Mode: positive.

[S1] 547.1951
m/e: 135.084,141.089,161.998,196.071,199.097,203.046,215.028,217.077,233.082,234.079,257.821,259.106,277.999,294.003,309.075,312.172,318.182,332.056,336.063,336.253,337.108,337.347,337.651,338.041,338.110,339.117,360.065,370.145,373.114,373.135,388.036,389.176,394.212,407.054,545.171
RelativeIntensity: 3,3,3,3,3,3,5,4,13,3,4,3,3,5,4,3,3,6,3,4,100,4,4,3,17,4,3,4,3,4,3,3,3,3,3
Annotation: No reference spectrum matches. Formula candidates: C26H31N2O11+ (81% of fragment height). RT 0.9 min.

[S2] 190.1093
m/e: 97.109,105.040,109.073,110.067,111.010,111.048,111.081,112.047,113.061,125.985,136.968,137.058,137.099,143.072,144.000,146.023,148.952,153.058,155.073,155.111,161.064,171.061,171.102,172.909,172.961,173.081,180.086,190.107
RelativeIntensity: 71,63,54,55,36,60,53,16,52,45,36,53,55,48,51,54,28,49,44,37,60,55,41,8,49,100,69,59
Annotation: Main product ions: 173.081 C8H13O4+, 143.072 C7H11O3+, 113.061 C6H9O2+, 111.081 C7H11O+. Tentative composition C8H16NO4+. Some main peaks are unassigned, so the spectrum may be mixed. RT 1.1 min.

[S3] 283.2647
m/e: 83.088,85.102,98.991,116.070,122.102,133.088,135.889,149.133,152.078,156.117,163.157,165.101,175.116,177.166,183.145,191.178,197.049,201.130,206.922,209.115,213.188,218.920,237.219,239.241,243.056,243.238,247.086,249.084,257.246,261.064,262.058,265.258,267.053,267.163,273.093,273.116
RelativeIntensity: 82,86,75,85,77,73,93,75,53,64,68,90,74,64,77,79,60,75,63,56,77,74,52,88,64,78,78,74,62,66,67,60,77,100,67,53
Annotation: Fragments: 239.241 C16H31O+, 213.188 C13H25O2+, 85.102 C6H13+, 83.088 C6H11+. Tentative composition C18H35O2+. Some main peaks are unassigned, so the spectrum may be mixed. RT 1.2 min.

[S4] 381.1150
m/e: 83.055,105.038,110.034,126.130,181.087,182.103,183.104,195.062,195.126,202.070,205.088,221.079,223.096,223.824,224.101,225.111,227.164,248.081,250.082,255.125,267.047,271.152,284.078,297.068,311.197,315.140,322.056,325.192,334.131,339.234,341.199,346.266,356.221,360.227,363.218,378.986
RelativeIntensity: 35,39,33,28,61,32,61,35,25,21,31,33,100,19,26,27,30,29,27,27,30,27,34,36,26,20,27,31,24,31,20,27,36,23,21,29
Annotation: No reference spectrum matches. Formula candidates: C17H21N2O6S+ (72% of fragment height). Low-mass fragments fit 126.130 C8H16N+. RT 1.2 min.

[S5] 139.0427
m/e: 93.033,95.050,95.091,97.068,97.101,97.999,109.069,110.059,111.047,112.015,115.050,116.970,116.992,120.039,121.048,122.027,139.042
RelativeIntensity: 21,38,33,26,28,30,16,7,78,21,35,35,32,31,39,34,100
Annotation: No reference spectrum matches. Formula: undetermined. Neutral losses: CO to 111.047. Low-mass fragments fit 111.047 C6H7O2+. RT 1.3 min.

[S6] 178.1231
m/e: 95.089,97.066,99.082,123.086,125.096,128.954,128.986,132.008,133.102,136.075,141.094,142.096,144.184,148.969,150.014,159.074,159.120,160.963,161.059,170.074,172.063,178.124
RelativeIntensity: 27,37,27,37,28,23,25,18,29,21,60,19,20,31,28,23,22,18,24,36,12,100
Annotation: Tentative composition C11H16NO+. A better scan would help confirm this. Some main peaks are unassigned, so the spectrum may be mixed. RT 1.3 min.

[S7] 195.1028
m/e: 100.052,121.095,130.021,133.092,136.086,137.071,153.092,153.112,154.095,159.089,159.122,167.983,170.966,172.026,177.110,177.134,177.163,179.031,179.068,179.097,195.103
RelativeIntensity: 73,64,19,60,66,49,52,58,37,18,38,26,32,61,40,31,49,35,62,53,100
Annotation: Tentative composition C11H15O3+. A better scan would help confirm this. Some main peaks are unassigned, so the spectrum may be mixed. RT 1.7 min.

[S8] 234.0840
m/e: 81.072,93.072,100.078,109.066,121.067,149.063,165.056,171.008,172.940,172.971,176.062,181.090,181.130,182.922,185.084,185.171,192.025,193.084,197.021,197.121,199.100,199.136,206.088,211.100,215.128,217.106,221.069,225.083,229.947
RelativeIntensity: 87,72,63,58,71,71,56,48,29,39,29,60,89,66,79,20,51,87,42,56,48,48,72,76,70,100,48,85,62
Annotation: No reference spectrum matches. Formula: undetermined. Neutral losses: CO to 206.088. RT 1.8 min.

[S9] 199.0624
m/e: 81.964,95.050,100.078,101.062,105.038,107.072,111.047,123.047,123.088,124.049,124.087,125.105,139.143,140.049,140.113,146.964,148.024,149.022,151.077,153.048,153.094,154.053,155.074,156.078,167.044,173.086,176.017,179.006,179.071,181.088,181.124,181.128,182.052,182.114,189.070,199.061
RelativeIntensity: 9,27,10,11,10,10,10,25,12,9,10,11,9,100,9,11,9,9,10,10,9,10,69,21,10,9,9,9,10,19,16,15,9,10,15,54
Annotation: [M+H]+ of C9H10O5; a weak lead is Syringic acid, COc1cc(C(=O)O)cc(OC)c1O or something close to it. RT 2.2 min.

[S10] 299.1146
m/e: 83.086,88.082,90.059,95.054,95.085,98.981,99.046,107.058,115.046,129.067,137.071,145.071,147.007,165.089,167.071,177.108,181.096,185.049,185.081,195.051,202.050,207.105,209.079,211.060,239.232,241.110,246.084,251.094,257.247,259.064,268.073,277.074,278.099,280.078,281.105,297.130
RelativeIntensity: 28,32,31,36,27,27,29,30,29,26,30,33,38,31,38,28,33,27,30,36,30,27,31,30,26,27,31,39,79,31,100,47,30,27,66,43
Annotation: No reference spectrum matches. Formula: undetermined. Neutral losses: H2O to 281.105, CH5N to 268.073, C5H8O4 to 167.071. Low-mass fragments fit 99.046 C5H7O2+, 83.086 C6H11+. RT 2.2 min.

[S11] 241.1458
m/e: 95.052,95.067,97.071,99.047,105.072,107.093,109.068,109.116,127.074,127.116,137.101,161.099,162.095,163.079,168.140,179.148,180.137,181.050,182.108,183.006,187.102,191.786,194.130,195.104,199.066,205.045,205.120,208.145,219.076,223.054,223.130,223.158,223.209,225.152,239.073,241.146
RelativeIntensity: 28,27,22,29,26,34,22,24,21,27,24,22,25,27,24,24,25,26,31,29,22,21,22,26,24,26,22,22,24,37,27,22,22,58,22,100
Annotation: Tentative composition C13H21O4+. A better scan would help confirm this. Some main peaks are unassigned, so the spectrum may be mixed. RT 2.3 min.

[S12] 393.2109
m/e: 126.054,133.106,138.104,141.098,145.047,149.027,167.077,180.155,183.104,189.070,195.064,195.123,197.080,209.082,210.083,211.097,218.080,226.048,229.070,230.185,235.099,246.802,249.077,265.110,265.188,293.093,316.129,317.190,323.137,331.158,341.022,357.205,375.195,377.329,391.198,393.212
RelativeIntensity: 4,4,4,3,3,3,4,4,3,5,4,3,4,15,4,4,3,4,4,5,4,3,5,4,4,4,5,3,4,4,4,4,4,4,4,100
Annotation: Tentative composition C16H34NaO9+. This ion alone may not settle the call. RT 2.4 min.

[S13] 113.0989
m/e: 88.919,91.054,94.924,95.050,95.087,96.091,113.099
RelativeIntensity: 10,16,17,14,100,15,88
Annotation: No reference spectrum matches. Formula: undetermined. Neutral losses: H2O to 95.087. Low-mass fragments fit 95.087 C7H11+. RT 2.6 min.

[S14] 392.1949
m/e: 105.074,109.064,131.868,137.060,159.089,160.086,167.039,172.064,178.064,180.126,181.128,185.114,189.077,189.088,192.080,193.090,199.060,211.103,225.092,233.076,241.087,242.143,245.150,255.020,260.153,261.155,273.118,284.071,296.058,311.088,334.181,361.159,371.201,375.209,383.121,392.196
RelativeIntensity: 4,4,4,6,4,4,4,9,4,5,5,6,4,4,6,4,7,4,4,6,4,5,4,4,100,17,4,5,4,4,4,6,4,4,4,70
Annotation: Likely formula C18H25N5O5 ([M+H]+, ion C18H26N5O5+). Likely class: Purine nucleosides. A better scan would help confirm this. Confidence 0.90. RT 2.9 min.
Possible structures for C18H25N5O5 [M+H]+ (probability): CCCCCC(O)c1cnc2c3ncn(C4OC(CO)C(O)C4O)c3ncn12 (in silico) (0.16); CCCCCC(O)C#Cc1nc(N)c2ncn(C3OC(CO)C(O)C3O)c2n1 (0.09); something else (0.75)

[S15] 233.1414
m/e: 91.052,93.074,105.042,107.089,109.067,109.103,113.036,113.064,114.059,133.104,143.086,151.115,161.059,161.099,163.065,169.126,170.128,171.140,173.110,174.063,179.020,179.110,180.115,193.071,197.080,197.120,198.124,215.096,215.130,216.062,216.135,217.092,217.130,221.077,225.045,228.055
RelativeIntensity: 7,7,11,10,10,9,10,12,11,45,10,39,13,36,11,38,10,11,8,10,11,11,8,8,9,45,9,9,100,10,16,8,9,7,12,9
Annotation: Tentative composition C11H21O5+. A better scan would help confirm this. Confidence 0.80. RT 3.0 min.

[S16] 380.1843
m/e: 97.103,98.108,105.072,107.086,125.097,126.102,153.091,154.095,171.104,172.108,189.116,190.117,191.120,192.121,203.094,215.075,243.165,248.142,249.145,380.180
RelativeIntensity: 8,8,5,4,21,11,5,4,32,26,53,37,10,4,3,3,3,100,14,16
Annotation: Peaks explained: 248.142 C13H18N3O2+, 189.116 C9H17O4+. Likely formula C18H25N3O6 ([M+H]+, ion C18H26N3O6+). Confidence 0.71. RT 3.0 min.
Possible structures for C18H25N3O6 [M+H]+ (probability): CCCCCC(=O)Cc1cnc2ccn(C3OC(CO)C(O)C3O)c(=O)n12 (0.52); something else (0.48)

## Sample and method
Organism or sample type: Homo sapiens
Mass spectrometer: maXis
Preparation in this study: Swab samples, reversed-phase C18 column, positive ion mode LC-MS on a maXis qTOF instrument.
Sample: method: C18 column, positive mode, maXis; material: skin swab, navel
Study: Surferbiome Morocco
Keywords: surferbiome, americangut
